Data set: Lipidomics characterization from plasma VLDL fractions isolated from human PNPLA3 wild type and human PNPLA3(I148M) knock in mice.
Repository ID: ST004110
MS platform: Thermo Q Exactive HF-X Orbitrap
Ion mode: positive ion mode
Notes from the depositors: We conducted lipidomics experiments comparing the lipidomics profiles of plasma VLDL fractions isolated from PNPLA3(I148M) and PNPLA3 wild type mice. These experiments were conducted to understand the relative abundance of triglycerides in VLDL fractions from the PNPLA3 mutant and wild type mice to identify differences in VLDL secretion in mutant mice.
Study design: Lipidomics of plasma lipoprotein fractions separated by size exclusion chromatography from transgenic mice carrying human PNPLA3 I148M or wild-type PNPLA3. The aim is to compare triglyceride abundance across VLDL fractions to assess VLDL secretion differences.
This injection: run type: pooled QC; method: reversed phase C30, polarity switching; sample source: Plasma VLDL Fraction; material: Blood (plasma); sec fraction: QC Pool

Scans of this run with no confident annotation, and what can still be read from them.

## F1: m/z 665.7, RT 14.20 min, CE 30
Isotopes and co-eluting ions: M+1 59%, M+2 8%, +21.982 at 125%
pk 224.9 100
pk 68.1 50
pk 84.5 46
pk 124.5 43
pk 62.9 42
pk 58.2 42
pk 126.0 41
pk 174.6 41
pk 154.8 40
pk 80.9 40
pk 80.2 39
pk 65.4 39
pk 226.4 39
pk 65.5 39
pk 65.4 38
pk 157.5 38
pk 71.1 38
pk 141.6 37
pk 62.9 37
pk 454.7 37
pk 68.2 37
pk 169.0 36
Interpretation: Ion formula probably C42H85N2O3+. This scan alone may not settle the call.

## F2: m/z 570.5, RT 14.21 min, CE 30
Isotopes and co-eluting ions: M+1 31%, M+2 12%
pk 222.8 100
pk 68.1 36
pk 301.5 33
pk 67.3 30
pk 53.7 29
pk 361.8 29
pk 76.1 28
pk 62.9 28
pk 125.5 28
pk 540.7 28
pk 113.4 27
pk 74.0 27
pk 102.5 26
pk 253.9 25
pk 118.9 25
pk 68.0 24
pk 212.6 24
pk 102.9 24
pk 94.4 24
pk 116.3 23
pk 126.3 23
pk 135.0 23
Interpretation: The ion is C29H64NO9+. This scan alone may not settle the call.

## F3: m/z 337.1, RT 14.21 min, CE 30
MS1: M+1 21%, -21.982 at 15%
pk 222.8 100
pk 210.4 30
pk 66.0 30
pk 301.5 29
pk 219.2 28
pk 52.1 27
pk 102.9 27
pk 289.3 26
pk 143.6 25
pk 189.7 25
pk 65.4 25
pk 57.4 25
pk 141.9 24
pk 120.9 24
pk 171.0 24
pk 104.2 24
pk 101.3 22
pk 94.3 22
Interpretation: Ion formula probably C18H18NaO5+. Another ion of the same compound would help confirm this.

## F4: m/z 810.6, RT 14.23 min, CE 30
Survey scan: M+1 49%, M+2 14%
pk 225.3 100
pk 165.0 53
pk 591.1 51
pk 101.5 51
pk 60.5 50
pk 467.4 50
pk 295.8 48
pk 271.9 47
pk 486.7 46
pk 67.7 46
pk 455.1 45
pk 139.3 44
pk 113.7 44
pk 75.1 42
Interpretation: The ion is C46H85NO8P+. This scan alone may not settle the call.

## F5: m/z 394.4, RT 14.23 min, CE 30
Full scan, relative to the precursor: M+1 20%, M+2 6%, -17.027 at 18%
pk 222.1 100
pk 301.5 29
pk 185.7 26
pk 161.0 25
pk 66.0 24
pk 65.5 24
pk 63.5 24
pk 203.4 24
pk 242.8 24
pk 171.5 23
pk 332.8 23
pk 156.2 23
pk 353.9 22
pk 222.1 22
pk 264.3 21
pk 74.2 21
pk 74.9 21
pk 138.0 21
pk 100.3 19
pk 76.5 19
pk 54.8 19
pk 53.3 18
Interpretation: The ion is C21H48NO5+. This scan alone may not settle the call.

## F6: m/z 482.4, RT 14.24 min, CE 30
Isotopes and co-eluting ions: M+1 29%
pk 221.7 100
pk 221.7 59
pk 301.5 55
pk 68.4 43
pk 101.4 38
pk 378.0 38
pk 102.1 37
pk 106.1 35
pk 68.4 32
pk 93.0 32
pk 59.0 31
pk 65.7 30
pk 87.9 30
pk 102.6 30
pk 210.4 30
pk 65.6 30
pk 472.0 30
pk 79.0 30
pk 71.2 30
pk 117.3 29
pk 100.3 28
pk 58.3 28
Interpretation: The ion is C25H56NO7+. This scan alone may not settle the call.

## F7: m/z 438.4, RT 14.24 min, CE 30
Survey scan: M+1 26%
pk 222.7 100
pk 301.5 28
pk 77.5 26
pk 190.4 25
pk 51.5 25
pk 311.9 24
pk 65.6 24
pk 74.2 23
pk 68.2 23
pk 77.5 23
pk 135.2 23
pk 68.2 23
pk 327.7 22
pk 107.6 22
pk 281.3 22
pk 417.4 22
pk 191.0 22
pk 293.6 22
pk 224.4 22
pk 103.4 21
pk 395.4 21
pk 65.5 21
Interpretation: The ion is C23H52NO6+. This scan alone may not settle the call.

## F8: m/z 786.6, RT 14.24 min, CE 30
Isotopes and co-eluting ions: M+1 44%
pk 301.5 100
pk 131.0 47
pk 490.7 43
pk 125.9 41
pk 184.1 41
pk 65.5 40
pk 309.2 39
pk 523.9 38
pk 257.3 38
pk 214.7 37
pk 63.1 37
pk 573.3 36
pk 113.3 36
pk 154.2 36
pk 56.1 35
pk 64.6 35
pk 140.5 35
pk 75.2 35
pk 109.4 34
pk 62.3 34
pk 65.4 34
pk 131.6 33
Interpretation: The ion is C44H85NO8P+. This scan alone may not settle the call.

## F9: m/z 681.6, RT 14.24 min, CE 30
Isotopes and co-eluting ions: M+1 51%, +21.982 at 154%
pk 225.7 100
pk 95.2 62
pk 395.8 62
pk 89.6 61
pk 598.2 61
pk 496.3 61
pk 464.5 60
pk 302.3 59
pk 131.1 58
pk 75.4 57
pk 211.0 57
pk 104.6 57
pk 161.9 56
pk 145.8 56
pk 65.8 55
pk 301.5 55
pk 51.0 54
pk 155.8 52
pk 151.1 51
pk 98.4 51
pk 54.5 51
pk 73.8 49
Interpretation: The ion is C42H85N2O4+. This scan alone may not settle the call.

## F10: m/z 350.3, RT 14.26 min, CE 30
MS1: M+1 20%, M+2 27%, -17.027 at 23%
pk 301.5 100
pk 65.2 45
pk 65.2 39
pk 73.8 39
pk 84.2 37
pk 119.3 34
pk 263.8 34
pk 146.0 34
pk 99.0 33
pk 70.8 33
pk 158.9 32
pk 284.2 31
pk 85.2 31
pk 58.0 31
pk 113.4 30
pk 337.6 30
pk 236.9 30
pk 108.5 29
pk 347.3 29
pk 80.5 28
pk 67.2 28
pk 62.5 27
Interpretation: The ion is C19H44NO4+. This scan alone may not settle the call.

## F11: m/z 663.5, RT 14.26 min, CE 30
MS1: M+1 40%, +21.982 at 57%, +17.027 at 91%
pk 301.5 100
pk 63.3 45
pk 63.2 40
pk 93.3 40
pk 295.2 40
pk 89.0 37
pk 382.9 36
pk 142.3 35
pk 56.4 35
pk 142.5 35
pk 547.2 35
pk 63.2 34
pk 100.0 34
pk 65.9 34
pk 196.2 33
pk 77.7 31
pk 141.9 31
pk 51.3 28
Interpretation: The ion is C42H64O4P+. This scan alone may not settle the call.

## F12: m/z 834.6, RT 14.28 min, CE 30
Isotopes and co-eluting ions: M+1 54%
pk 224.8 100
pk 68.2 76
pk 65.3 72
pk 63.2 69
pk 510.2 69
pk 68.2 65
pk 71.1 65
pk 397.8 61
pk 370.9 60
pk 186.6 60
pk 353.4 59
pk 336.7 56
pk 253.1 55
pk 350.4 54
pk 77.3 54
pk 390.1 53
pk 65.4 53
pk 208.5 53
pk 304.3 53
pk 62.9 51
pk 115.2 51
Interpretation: The ion is C46H86NNaO8P+. Another ion of the same compound would help confirm this.

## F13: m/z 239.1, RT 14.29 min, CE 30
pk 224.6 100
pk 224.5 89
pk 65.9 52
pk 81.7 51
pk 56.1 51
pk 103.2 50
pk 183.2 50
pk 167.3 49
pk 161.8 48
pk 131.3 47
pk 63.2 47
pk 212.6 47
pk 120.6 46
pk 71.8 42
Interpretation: The ion is C10H23O6+. This scan alone may not settle the call. The spectrum may be mixed.

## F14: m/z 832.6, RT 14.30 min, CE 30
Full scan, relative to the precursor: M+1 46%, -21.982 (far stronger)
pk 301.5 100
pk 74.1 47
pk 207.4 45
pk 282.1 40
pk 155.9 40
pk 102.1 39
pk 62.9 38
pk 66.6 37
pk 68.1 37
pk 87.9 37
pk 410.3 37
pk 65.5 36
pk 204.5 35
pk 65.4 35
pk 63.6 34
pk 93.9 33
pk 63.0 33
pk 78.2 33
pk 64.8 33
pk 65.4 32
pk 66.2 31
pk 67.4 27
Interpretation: The ion is C46H84NNaO8P+. Another ion of the same compound would help confirm this.

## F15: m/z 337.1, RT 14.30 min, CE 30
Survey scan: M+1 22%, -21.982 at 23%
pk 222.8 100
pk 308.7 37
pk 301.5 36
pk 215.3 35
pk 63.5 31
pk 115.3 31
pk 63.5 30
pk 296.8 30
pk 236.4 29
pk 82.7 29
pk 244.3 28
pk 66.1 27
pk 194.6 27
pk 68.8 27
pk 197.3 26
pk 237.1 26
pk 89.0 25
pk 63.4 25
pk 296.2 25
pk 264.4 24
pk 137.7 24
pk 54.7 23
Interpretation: Ion formula probably C18H18NaO5+. Another ion of the same compound would help confirm this.
